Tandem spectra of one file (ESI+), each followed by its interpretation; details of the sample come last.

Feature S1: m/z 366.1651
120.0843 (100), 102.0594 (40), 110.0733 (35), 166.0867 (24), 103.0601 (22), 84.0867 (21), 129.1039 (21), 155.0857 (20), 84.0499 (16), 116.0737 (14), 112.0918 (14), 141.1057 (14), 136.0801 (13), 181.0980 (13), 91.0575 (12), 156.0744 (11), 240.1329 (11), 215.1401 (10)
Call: Ion formula probably C17H24N3O6+. A better scan would help confirm this. Some main peaks are unassigned, so the spectrum may be mixed. Retention time: 2.8 min.

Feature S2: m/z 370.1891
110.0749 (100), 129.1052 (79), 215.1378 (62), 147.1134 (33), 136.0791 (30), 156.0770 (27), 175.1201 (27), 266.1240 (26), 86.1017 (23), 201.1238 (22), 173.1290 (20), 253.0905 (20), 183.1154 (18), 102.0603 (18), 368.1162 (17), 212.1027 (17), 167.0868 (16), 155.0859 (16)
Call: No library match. No formula scored well. By mass alone: 173.1290 C8H17N2O2+, 156.0770 C6H10N3O2+, 155.0859 C12H11+, 147.1134 C6H15N2O2+. Retention time: 2.9 min.

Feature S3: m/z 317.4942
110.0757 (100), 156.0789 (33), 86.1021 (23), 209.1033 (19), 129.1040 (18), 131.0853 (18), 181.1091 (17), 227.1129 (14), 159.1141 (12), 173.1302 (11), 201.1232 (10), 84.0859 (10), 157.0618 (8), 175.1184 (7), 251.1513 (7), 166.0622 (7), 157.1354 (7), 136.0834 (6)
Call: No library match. No formula scored well. Retention time: 2.9 min.

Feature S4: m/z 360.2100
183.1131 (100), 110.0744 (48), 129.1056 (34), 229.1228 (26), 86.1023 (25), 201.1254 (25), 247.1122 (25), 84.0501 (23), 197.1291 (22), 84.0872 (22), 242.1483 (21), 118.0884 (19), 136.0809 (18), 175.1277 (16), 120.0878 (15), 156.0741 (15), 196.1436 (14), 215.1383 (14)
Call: Ion formula probably C16H30N3O6+. A better scan would help confirm this. Retention time: 3.0 min.

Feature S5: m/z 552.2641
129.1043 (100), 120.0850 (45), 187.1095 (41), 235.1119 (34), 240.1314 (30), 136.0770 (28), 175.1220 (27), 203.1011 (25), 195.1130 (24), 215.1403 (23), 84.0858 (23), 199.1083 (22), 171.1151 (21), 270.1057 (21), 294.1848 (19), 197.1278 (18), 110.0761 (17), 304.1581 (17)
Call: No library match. No formula scored well. Retention time: 3.0 min.

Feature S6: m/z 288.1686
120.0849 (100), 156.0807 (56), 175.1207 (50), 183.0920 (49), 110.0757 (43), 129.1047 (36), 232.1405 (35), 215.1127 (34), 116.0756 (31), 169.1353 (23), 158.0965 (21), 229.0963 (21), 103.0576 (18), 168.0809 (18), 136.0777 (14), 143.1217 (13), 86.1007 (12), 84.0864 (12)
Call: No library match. No formula scored well. Mass differences fit C3H9N to 229.0963. Retention time: 2.8 min.

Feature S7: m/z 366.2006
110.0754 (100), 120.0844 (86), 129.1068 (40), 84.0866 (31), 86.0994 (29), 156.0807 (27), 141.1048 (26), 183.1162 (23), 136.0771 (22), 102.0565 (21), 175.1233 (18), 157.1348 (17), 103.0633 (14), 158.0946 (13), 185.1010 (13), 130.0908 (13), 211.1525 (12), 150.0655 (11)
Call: Ion formula probably C18H28N3O5+. A better scan would help confirm this. Some main peaks are unassigned, so the spectrum may be mixed. Retention time: 3.0 min.

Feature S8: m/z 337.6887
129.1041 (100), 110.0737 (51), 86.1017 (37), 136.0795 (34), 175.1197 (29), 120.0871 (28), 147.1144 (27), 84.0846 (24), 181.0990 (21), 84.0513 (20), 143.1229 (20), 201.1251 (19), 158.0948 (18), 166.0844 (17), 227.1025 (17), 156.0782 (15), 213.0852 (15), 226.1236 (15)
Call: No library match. No formula scored well. Retention time: 2.9 min.

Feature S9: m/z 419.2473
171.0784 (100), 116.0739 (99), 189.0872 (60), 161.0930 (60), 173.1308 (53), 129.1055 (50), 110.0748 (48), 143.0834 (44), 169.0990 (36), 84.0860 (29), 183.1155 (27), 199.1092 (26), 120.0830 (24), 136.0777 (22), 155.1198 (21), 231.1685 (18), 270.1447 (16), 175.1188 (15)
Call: The ion is C18H35N4O7+. A better scan would help confirm this. Retention time: 3.0 min.

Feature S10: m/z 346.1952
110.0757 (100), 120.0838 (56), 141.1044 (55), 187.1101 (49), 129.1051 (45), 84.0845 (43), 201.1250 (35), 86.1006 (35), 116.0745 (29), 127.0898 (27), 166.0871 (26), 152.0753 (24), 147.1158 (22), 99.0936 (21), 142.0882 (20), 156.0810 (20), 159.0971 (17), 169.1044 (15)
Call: The ion is C15H28N3O6+. A better scan would help confirm this. Some main peaks are unassigned, so the spectrum may be mixed. Retention time: 3.0 min.

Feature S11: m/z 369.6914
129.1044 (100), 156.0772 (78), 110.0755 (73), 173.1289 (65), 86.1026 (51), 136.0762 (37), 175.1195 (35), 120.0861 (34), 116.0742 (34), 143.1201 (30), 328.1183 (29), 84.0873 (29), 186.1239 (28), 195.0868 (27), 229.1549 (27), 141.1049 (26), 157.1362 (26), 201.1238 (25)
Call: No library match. No formula scored well. By mass alone: 156.0772 C6H10N3O2+, 136.0762 C8H10NO+. Possible markers: 136.0762 (tyrosine immonium). Retention time: 3.0 min.

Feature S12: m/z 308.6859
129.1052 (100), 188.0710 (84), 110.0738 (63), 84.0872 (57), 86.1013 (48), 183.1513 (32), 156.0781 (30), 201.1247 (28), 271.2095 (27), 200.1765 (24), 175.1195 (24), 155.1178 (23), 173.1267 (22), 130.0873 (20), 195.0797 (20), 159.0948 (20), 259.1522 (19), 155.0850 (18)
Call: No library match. No formula scored well. Retention time: 2.9 min.

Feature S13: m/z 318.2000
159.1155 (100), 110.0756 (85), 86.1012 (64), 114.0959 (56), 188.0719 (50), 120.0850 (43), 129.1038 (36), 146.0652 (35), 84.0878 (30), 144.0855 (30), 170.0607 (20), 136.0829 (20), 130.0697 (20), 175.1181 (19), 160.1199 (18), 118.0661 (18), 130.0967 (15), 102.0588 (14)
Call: Ion formula probably C14H28N3O5+. A better scan would help confirm this. Some main peaks are unassigned, so the spectrum may be mixed. Retention time: 2.9 min.

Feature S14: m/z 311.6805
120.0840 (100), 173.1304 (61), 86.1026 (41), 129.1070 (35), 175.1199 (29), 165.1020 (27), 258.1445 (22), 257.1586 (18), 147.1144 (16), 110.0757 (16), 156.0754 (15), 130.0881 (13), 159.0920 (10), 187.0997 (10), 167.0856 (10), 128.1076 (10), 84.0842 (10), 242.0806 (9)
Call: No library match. No formula scored well. Retention time: 3.0 min.

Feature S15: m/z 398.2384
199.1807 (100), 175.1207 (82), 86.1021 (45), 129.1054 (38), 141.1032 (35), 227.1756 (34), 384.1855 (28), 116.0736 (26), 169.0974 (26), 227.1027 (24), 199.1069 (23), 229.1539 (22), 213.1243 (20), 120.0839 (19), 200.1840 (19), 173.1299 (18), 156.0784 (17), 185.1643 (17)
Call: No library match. No formula scored well. By mass alone: 169.0974 C8H13N2O2+, 141.1032 C7H13N2O+. Retention time: 2.9 min.

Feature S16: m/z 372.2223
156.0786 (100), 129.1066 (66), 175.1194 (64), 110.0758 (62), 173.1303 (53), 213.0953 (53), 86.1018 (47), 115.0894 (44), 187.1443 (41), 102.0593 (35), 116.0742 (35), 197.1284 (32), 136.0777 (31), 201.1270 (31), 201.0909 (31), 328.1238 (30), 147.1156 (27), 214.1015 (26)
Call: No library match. No formula scored well. Retention time: 2.9 min.

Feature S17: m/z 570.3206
215.1407 (100, C10H19N2O3+), 257.1259 (29, C10H17N4O4+), 229.1293 (19), 186.0889 (16, C7H12N3O3+), 129.1061 (14), 328.1939 (13, C9H26N7O6+), 157.0988 (13), 254.1479 (12), 155.0830 (12, C7H11N2O2+), 227.1025 (12), 311.1738 (10, C16H25NO5+•), 86.1004 (10), 183.1146 (10), 226.1181 (9), 156.0792 (9), 203.1031 (9, C8H15N2O4+), 212.1007 (9), 285.1573 (8, C12H21N4O4+)
Call: Ion formula probably C25H44N7O8+. Retention time: 2.9 min.

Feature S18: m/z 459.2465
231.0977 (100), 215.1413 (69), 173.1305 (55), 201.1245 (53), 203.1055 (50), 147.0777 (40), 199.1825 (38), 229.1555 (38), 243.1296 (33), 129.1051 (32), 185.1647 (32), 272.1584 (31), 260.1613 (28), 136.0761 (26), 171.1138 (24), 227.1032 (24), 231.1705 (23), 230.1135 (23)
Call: Ion formula probably C25H35N2O6+. Retention time: 3.0 min.

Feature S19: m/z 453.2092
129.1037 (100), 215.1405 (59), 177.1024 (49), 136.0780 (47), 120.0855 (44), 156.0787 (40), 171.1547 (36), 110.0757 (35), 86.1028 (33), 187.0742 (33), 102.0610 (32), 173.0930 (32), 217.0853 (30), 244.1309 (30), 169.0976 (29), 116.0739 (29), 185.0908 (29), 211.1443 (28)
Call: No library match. No formula scored well. By mass alone: 173.0930 C7H13N2O3+, 169.0976 C8H13N2O2+. Retention time: 2.8 min.

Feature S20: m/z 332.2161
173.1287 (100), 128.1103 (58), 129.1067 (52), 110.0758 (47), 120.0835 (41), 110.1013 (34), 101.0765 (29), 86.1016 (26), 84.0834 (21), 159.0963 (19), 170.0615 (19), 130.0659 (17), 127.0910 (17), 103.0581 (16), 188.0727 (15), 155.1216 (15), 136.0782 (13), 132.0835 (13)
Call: The ion is C15H30N3O5+. A better scan would help confirm this. Some main peaks are unassigned, so the spectrum may be mixed. Retention time: 2.9 min.

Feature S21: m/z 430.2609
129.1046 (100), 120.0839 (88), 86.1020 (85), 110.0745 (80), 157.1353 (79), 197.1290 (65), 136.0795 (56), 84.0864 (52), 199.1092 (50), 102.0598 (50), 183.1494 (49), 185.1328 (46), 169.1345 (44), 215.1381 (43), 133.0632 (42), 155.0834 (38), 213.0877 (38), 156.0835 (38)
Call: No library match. No formula scored well. By mass alone: 169.1345 C9H17N2O+. Retention time: 2.9 min.

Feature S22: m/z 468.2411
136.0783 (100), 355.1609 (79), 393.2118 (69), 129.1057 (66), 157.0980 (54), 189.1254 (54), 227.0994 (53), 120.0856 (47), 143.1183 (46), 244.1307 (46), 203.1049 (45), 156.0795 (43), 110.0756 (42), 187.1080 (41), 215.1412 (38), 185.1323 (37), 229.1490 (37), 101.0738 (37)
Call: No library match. No formula scored well. Mass differences fit C2H5NO2 to 393.2118. By mass alone: 157.0980 C7H13N2O2+, 143.1183 C7H15N2O+. Retention time: 2.8 min.

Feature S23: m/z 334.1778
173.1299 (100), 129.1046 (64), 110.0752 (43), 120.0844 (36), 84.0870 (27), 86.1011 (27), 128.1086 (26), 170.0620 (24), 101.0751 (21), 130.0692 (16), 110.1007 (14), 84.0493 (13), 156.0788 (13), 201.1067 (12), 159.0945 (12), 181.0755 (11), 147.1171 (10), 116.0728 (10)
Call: Ion formula probably C14H28N3O4S+. A better scan would help confirm this. Some main peaks are unassigned, so the spectrum may be mixed. Retention time: 2.9 min.

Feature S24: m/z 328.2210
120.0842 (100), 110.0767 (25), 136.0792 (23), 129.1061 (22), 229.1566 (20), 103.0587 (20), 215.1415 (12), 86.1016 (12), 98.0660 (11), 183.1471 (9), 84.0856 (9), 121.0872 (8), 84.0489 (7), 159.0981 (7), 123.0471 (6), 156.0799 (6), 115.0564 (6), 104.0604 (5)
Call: Ion formula probably C16H30N3O4+. A better scan would help confirm this. Some main peaks are unassigned, so the spectrum may be mixed. Retention time: 3.0 min.

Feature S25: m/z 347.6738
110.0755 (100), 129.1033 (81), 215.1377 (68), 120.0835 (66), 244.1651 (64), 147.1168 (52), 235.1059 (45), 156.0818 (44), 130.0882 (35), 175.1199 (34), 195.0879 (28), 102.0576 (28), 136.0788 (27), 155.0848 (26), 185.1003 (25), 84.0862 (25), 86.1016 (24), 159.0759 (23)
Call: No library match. No formula scored well. By mass alone: 147.1168 C11H15+, 129.1033 C6H13N2O+. Retention time: 2.8 min.

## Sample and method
Species: Mus musculus
MS platform: maXis 4G
Extract: methanol-water (7:3)
Material: duodenum
Treatment: glycocholic acid gavage
Project: Bile acids gavage experiment
Keywords: bile acids, mice
